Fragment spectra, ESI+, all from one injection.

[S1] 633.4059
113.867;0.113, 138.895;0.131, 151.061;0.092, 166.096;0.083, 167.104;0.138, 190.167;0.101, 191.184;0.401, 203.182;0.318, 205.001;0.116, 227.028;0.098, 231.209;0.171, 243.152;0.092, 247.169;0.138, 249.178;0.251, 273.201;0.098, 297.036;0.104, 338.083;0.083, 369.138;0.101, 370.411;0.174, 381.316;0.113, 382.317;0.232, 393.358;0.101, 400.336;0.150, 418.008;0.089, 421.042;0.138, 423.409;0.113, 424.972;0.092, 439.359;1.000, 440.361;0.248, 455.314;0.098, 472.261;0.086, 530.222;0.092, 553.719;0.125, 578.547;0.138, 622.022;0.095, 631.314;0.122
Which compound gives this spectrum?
Ion formula probably C36H57O9+. A better scan would help confirm this. Some main peaks are unassigned, so the spectrum may be mixed. tR 260 s.

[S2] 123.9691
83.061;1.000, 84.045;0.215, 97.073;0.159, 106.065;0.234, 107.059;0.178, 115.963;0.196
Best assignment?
Unassigned. tR 626 s.

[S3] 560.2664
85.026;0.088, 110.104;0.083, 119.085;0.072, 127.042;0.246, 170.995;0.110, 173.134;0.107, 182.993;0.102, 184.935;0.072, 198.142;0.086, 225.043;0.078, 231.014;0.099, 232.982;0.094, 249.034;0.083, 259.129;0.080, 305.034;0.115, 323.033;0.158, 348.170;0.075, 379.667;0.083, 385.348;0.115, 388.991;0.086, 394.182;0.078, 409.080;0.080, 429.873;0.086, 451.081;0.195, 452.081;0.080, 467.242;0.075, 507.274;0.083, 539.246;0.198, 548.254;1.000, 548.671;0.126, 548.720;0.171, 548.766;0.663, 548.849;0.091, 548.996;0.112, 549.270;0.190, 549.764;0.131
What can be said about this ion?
Small ions: 173.134 C13H17+, 119.085 C9H11+. tR 301 s.

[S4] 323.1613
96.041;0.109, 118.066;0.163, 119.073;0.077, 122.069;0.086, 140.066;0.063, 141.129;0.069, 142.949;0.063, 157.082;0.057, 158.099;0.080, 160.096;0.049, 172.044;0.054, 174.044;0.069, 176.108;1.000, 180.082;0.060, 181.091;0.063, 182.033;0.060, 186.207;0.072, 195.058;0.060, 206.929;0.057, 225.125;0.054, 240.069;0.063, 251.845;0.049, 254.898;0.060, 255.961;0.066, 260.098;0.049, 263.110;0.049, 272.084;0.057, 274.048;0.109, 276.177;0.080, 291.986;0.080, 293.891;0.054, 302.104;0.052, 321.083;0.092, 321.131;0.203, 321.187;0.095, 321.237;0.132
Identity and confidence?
Small ions: 141.129 C9H17O+, 118.066 C8H8N+. tR 48 s.

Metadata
Organism or sample type: Homo sapiens
Mass spectrometer: impact
Study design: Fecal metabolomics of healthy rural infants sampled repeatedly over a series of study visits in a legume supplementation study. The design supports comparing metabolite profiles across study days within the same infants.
Time: day 12
Clinical group: healthy
Extract: ethanol-water (9:1)
Method: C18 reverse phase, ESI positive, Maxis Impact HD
Material: feces
Data set: Malawi Legume Study
MassIVE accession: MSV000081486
